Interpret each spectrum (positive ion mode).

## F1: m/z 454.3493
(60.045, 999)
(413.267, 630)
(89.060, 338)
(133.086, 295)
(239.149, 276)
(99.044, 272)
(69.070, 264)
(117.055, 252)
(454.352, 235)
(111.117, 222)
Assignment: Fragments with one fitting formula: 133.086 C6H13O3+, 117.055 C5H9O3+, 111.117 C8H15+, 99.044 C5H7O2+, 89.060 C4H9O2+, 69.070 C5H9+, 60.045 C2H6NO+. Elutes at 4.8 min.

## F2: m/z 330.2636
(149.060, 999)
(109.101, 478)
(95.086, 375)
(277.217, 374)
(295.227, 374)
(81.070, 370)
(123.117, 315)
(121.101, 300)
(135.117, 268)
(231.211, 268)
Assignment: C18H36NO4+; most likely C18H32O4 as [M+NH4]+. No structure assigned. Estimated probability 0.84. Elutes at 4.8 min.
Annotated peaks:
m/z 81.070 C6H9+
m/z 95.086 C7H11+
m/z 109.101 C8H13+
m/z 121.101 C9H13+
m/z 123.117 C9H15+
m/z 135.117 C10H15+
m/z 149.060 C9H9O2+
m/z 231.211 C17H27+
m/z 277.217 C18H29O2+
m/z 295.227 C18H31O3+

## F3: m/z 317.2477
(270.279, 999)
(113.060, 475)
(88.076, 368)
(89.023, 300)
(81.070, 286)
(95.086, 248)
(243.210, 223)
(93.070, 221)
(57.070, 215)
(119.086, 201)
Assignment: Tentative composition C21H33O2+. Estimated probability 0.75. Elutes at 4.9 min.
Annotated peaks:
m/z 57.070 C4H9+
m/z 81.070 C6H9+
m/z 93.070 C7H9+
m/z 95.086 C7H11+
m/z 113.060 C6H9O2+
m/z 119.086 C9H11+
m/z 243.210 C18H27+

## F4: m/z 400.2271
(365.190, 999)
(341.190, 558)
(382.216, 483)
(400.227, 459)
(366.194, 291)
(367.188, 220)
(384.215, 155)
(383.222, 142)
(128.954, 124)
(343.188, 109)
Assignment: Losses from the precursor: H2O to 382.216, H2O + NH3 to 365.190. Ranked ion formulas (unconfirmed): C27H30NO2+ 0.77; C19H34N3O4S+ 0.15. Top candidate: [M+H]+ of C27H29NO2. Under C27H30NO2+: peaks explained: 382.216 C27H28NO+, 365.190 C27H25O+, 341.190 C25H25O+. Elutes at 5.2 min.

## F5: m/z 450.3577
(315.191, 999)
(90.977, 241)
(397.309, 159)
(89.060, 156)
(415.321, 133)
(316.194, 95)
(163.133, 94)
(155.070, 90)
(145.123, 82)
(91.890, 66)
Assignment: Tentative composition C27H48NO4+. A better scan would help confirm this. Some main peaks are unassigned, so the spectrum may be mixed. Elutes at 5.5 min.

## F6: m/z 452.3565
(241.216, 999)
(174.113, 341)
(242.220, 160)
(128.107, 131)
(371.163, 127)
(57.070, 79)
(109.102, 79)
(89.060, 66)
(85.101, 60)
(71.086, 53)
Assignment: Tentative composition C23H50NO7+. A better scan would help confirm this. Estimated probability 0.75. Elutes at 5.8 min.
Annotated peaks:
m/z 57.070 C4H9+
m/z 71.086 C5H11+
m/z 85.101 C6H13+
m/z 89.060 C4H9O2+
m/z 109.102 C8H13+
m/z 174.113 C8H16NO3+
m/z 241.216 C15H29O2+

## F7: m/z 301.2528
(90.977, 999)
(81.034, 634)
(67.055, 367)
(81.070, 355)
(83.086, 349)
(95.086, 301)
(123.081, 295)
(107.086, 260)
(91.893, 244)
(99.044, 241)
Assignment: Tentative composition C21H33O+. Estimated probability 0.79. Elutes at 6.1 min.
Annotated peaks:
m/z 67.055 C5H7+
m/z 81.034 C5H5O+
m/z 81.070 C6H9+
m/z 83.086 C6H11+
m/z 95.086 C7H11+
m/z 107.086 C8H11+
m/z 123.081 C8H11O+

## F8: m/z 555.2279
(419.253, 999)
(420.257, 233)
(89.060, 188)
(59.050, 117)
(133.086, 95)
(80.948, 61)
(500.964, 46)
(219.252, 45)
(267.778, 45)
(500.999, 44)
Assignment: Fragments with one fitting formula: 133.086 C6H13O3+, 89.060 C4H9O2+, 59.050 C3H7O+. Elutes at 6.2 min.

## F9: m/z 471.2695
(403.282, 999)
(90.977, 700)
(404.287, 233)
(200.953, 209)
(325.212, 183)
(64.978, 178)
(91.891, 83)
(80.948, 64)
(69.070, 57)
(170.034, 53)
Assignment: Losses from the precursor: C6H10O4 to 325.212. Fragments with one fitting formula: 69.070 C5H9+. Elutes at 6.7 min.

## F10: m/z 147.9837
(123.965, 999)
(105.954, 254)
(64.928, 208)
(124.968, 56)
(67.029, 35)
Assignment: Reads as inorganic or metal-containing ion. Estimated probability 0.80. Elutes at 8.2 min.

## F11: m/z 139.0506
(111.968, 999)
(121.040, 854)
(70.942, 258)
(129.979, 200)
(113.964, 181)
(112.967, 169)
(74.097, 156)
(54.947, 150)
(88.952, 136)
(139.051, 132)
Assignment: C6H7N2O2+; most likely C6H6N2O2 as [M+H]+. No structure assigned. Some main peaks are unassigned, so the spectrum may be mixed. Elutes at 9.6 min.

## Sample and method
Species: Homo sapiens
MS platform: Q Exactive
Study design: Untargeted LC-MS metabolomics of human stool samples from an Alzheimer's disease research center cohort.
Material: stool
Project: U19 Stanford ADRC Samples
Tags: metabolomics, stool samples
